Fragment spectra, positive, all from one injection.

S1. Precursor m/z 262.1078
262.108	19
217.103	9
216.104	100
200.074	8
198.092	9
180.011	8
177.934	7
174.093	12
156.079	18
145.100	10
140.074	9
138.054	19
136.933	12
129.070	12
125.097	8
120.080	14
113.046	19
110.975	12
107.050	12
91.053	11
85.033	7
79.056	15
Tentative composition C14H16NO4+. Eluted at 2.8 min.

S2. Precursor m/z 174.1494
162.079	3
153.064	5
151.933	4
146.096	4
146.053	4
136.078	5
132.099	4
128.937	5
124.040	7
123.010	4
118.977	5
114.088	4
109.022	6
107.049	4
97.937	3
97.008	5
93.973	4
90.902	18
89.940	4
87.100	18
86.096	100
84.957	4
Likely formula C9H19NO2 ([M+H]+, ion C9H20NO2+). Eluted at 2.6 min.

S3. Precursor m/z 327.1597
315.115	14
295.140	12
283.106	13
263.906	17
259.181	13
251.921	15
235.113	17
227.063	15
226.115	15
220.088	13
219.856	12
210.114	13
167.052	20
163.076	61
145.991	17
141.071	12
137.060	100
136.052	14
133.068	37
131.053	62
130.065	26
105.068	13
Ion formula C20H23O4+; adduct and structure open. Much of the strong signal is not assigned to this ion. Eluted at 3.1 min.

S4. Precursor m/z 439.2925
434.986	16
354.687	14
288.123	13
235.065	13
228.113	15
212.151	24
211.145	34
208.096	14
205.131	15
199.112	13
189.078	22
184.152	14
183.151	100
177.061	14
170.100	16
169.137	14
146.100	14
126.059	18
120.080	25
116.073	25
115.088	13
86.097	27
Tentative composition C22H39N4O5+. This scan alone may not settle the call. Eluted at 2.7 min.

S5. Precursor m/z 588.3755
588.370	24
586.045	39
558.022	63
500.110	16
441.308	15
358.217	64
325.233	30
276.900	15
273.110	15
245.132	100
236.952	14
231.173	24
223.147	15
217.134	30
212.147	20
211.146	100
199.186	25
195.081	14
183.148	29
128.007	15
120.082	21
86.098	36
Tentative composition C31H50N5O6+. Eluted at 3.2 min.

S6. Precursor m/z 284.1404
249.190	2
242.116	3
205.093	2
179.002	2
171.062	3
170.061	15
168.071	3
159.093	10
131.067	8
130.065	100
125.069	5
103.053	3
Tentatively cyclo(L-Trp-L-Pro), O=C1NC(Cc2c[nH]c3ccccc23)C(=O)N2CCCC12 or a related isomer (C16H17N3O2, [M+H]+). This scan alone may not settle the call. Eluted at 2.9 min.
Structure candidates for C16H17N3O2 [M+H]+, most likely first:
cyclo(L-Trp-L-Pro), O=C1NC(Cc2c[nH]c3ccccc23)C(=O)N2CCCC12 (52%)
CC=C1NC(=O)C(Cc2c[nH]c3ccccc23)N(C)C1=O (4%)
something else (44%)

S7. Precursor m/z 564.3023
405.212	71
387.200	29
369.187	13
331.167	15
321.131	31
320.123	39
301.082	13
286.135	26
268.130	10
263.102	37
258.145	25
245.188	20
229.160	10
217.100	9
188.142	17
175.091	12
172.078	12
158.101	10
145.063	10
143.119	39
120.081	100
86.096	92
Tentative composition C27H42N5O8+. Eluted at 2.8 min.

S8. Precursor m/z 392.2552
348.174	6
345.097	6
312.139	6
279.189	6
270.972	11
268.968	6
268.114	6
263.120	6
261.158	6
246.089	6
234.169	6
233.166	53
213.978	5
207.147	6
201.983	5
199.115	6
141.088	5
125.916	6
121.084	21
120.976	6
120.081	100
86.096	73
Likely formula C21H33N3O4 ([M+H]+, ion C21H34N3O4+). Eluted at 3.0 min.
Structure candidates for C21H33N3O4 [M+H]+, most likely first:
Leu-Phe-Leu, CC(C)CC(N)C(=O)NC(Cc1ccccc1)C(=O)NC(CC(C)C)C(=O)O (14%)
Leu-Leu-Phe, CC(C)CC(N)C(=O)NC(CC(C)C)C(=O)NC(Cc1ccccc1)C(=O)O (10%)
Leu-Phe-Ile, CCC(C)C(NC(=O)C(Cc1ccccc1)NC(=O)C(N)CC(C)C)C(=O)O (6%)
Ile-Phe-Ile, CCC(C)C(N)C(=O)NC(Cc1ccccc1)C(=O)NC(C(=O)O)C(C)CC (6%)
Ile-Phe-Leu, CCC(C)C(N)C(=O)NC(Cc1ccccc1)C(=O)NC(CC(C)C)C(=O)O (5%)
something else (59%)

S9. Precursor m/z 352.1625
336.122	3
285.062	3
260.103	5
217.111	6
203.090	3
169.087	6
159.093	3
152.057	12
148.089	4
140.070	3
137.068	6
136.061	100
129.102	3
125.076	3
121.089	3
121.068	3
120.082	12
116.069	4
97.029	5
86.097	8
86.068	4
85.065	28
Likely formula C15H21N5O5 ([M+H]+, ion C15H22N5O5+). This scan alone may not settle the call. Eluted at 2.6 min.
Structure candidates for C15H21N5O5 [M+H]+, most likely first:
CCCCC(=O)OC1C(O)C(CO)OC1n1cnc2c(N)ncnc21 (10%)
CCCCC(=O)OCC1OC(n2cnc3c(N)ncnc32)C(O)C1O (8%)
CC(C)CC(=O)OCC1OC(n2cnc3c(N)ncnc32)C(O)C1O (4%)
something else (78%)

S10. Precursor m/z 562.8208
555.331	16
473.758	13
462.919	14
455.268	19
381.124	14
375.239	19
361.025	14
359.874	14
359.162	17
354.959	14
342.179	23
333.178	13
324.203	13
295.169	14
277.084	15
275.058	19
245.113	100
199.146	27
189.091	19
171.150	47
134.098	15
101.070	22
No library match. Formula: undetermined. Small ions: 171.150 C9H19N2O+. Eluted at 3.1 min.

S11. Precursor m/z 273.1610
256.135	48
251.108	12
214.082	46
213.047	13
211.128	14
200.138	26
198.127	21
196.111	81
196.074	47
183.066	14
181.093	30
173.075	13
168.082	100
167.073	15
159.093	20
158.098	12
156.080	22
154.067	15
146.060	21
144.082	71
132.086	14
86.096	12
Assigned ions: 198.127 C14H16N+, 156.080 C11H10N+, 146.060 C9H8NO+, 86.096 C5H12N+. Tentative composition C16H21N2O2+. Eluted at 2.8 min.

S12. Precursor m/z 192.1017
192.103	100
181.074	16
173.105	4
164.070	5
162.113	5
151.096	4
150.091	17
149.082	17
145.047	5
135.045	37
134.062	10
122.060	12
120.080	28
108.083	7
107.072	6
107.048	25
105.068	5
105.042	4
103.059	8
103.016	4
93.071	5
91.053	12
Tentative composition C11H14NO2+. Eluted at 2.7 min.

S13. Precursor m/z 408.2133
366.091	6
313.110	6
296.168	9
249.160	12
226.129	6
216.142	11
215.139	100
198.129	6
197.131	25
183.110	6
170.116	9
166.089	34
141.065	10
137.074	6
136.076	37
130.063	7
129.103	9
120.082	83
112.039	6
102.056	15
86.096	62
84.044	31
Main product ions: 215.139 C10H19N2O3+, 136.076 C8H10NO+, 120.082 C8H10N+, 102.056 C4H8NO2+, 86.096 C5H12N+, 84.044 C4H6NO+. Tentatively Glu-Leu-Phe, CC(C)CC(NC(=O)C(N)CCC(=O)O)C(=O)NC(Cc1ccccc1)C(=O)O or a related isomer (C20H29N3O6, [M+H]+). Class: Polypeptides. Eluted at 2.7 min.
Structure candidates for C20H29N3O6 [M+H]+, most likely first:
Glu-Leu-Phe, CC(C)CC(NC(=O)C(N)CCC(=O)O)C(=O)NC(Cc1ccccc1)C(=O)O (55%)
Glu-Ile-Phe, CCC(C)C(NC(=O)C(N)CCC(=O)O)C(=O)NC(Cc1ccccc1)C(=O)O (9%)
something else (36%)

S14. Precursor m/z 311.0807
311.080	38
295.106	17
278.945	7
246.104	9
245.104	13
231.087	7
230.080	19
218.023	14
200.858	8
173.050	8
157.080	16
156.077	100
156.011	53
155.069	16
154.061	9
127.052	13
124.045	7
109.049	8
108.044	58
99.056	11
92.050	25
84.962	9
[M+H]+ of C12H14N4O4S, probably Sulfadimethoxine, COc1cc(NS(=O)(=O)c2ccc(N)cc2)nc(OC)n1. Class: Benzene and substituted derivatives. Eluted at 3.4 min.
Structure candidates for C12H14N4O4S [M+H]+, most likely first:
Sulfadimethoxine, COc1cc(NS(=O)(=O)c2ccc(N)cc2)nc(OC)n1 (75%)
sulphamoprine, COc1cc(OC)nc(NS(=O)(=O)c2ccc(N)cc2)n1 (9%)
Sulfadoxine, COc1ncnc(NS(=O)(=O)c2ccc(N)cc2)c1OC (5%)
something else (11%)

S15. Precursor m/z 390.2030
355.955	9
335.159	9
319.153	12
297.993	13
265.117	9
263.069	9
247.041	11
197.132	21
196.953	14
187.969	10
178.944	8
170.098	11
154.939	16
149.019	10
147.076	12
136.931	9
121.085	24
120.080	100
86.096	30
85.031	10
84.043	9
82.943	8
Tentative composition C20H28N3O5+. Eluted at 3.2 min.
Structure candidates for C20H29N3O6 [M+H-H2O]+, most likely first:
Phe-Glu-Ile, CCC(C)C(NC(=O)C(CCC(=O)O)NC(=O)C(N)Cc1ccccc1)C(=O)O (6%)
Phe-Leu-Glu, CC(C)CC(NC(=O)C(N)Cc1ccccc1)C(=O)NC(CCC(=O)O)C(=O)O (4%)
something else (90%)

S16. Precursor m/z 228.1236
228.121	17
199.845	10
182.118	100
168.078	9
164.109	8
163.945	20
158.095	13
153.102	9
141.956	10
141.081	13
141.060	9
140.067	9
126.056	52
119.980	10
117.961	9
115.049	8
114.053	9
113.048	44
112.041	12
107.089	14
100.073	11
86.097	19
Peaks explained: 182.118 C10H16NO2+, 126.056 C6H8NO2+. Likely formula C11H17NO4 ([M+H]+, ion C11H18NO4+). Class: Carboxylic acids and derivatives. Eluted at 2.7 min.

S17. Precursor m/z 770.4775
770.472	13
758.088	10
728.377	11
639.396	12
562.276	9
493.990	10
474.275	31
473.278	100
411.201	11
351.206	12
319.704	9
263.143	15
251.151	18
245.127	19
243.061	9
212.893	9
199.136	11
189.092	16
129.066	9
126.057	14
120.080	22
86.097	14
Likely formula C40H63N7O8 ([M+H]+, ion C40H64N7O8+). Class: Polypeptides. This scan alone may not settle the call. Eluted at 3.4 min.
Structure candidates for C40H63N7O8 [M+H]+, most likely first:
CC(C)CC(NC(=O)C(Cc1ccccc1)NC(=O)C1CCCN1C(=O)C1CCCN1C(=O)C(NC(=O)C(NC(=O)C(N)C(C)C)C(C)C)C(C)C)C(=O)O (in silico) (13%)
something else (87%)

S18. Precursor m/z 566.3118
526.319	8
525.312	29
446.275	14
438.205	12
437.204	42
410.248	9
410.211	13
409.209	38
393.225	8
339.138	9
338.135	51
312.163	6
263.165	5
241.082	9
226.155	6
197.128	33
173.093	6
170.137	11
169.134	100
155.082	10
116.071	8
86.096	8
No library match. Formula: undetermined. Small ions: 169.134 C9H17N2O+, 155.082 C7H11N2O2+, 116.071 C5H10NO2+, 86.096 C5H12N+. Eluted at 2.6 min.

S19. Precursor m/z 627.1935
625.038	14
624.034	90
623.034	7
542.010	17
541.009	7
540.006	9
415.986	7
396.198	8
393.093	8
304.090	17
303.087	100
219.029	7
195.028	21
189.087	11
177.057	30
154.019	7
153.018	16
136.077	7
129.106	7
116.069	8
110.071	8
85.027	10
Likely formula C28H34O16 ([M+H]+, ion C28H35O16+). Eluted at 2.9 min.

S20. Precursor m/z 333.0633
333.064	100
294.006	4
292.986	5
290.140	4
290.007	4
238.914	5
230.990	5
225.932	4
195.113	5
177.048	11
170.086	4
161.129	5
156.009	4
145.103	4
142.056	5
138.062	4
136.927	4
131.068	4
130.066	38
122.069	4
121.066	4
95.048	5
[M+Na]+ of C12H14N4O4S; best candidate, uncertain: Sulfadimethoxine, COc1cc(NS(=O)(=O)c2ccc(N)cc2)nc(OC)n1. Class: Benzene and substituted derivatives. This ion alone may not settle the call. Eluted at 3.4 min.

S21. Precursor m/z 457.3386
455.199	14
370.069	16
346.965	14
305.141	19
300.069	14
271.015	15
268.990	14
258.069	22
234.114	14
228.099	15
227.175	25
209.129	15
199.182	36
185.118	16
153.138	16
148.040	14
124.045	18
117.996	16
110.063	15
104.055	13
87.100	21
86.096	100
Ion formula C23H45N4O5+; adduct and structure open. This scan alone may not settle the call. Much of the strong signal is not assigned to this ion. Eluted at 2.9 min.

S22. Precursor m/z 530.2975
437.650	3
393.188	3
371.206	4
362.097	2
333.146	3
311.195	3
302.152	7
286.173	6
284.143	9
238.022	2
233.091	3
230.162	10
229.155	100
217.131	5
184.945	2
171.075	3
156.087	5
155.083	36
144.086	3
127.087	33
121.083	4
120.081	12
Tentatively CCC(C)C(NC(=O)C1CCCN1C(=O)C(Cc1ccccc1)NC(=O)C1CCCN1C(=O)CN)C(=O)O or a related isomer (C27H39N5O6, [M+H]+). Class: Polypeptides. Eluted at 2.8 min.
Structure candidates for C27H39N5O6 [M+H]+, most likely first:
CCC(C)C(NC(=O)C1CCCN1C(=O)C(Cc1ccccc1)NC(=O)C1CCCN1C(=O)CN)C(=O)O (20%)
CC(C)CC(NC(=O)C1CCCN1C(=O)C(Cc1ccccc1)NC(=O)C1CCCN1C(=O)CN)C(=O)O (13%)
something else (67%)

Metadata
Source given for the study: multiple bacteria species
MS platform: maXis
Method: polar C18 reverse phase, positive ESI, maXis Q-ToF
Strain: Bacteroides sp. 9_1_42FAA
Material: bacterial culture
Medium: fecal culture medium with bile salts
Extract: methanol
Time: 72 h anaerobic incubation
Title: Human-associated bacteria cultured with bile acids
